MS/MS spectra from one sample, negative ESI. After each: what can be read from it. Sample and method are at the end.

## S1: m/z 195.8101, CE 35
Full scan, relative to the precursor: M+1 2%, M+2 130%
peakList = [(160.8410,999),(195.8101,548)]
Likely inorganic or metal-containing ion. (p = 0.80). Observed at 11.7 min.

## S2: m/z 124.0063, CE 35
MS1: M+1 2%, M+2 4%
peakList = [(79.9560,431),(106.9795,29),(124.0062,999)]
Likely inorganic or metal-containing ion. (p = 0.65). Observed at 5.6 min.

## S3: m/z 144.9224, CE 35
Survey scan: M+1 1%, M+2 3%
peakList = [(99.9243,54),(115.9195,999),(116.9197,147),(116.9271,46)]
Likely inorganic or metal-containing ion. (p = 0.80). Observed at 5.8 min.

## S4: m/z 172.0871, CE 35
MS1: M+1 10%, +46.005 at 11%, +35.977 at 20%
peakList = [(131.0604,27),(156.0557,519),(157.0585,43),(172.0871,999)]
Ion formula probably C10H10N3-. Observed at 12.2 min.

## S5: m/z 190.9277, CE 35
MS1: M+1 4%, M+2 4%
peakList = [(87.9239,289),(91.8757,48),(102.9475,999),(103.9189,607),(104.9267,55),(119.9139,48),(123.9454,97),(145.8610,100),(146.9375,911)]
Likely inorganic or metal-containing ion. (p = 0.80). Observed at 5.4 min.

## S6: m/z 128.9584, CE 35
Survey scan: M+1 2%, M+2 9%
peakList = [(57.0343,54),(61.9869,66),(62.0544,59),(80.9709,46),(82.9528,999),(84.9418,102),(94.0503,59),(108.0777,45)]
Likely inorganic or metal-containing ion. (p = 0.65). Observed at 5.4 min.

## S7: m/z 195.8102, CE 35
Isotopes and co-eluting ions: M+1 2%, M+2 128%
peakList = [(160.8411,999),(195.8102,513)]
Likely inorganic or metal-containing ion. (p = 0.80). Observed at 12.1 min.

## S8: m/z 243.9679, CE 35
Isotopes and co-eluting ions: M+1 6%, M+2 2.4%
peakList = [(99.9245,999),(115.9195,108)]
Likely inorganic or metal-containing ion. (p = 0.80). Observed at 5.9 min.

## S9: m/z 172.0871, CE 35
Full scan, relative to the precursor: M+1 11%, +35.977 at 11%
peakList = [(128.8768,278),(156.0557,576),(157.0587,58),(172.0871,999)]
Ion formula probably C10H10N3-. Observed at 5.4 min.

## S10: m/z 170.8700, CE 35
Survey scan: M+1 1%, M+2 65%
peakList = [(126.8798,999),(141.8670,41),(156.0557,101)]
Likely inorganic or metal-containing ion. (p = 0.80). Observed at 5.4 min.

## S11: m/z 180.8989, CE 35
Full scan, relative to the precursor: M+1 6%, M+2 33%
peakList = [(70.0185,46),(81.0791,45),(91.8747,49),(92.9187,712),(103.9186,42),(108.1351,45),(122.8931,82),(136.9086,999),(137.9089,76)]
Likely inorganic or metal-containing ion. (p = 0.80). Observed at 5.5 min.

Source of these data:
Acquired on: Thermo Q Exactive Orbitrap
Preparation in this study: Retinas pooled (3 per sample), homogenized with Precellys in 1:1 methanol/water then 8:1:1 acetonitrile/methanol/acetone; HILIC amide column, Q Exactive Orbitrap, positive and negative modes, Compound Discoverer.
Run type: pooled QC
Sample metadata: chromatography: HILIC; Thermo Accucore Amide HILIC (150 x 2.1mm, 2.6um); material: Eye tissue
Data set: Metabolomic analysis of Axon Regeneration in Xenopus laevis Retina
